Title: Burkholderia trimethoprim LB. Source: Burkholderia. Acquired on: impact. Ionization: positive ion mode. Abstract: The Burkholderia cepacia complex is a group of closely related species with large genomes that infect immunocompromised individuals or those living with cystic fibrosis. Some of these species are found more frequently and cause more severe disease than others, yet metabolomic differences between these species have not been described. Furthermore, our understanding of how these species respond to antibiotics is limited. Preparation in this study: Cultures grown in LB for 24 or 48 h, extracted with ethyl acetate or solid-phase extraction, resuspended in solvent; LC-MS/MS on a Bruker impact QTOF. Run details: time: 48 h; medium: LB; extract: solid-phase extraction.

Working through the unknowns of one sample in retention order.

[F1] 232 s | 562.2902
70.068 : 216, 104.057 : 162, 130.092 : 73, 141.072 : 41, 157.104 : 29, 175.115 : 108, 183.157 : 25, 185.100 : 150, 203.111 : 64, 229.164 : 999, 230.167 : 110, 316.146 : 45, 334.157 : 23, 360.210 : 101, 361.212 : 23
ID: Composition C24H44N5O8S+; not identified further. This scan alone may not settle the call.

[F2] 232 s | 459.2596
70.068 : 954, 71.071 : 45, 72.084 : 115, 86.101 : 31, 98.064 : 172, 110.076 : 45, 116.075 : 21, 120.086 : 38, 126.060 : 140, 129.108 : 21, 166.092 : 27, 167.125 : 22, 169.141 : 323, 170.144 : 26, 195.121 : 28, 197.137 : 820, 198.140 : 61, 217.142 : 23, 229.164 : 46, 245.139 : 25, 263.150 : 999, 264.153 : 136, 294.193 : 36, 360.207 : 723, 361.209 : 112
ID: Composition C24H35N4O5+; not identified further. This scan alone may not settle the call.

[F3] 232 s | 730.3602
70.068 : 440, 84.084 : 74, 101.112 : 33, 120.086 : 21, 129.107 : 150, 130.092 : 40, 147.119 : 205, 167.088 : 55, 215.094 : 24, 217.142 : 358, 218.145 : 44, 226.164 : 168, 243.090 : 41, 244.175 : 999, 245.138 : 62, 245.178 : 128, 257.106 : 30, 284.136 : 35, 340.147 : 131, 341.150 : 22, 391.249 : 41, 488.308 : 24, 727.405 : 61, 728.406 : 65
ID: Ion formula probably C35H52N7O8S+. This scan alone may not settle the call.
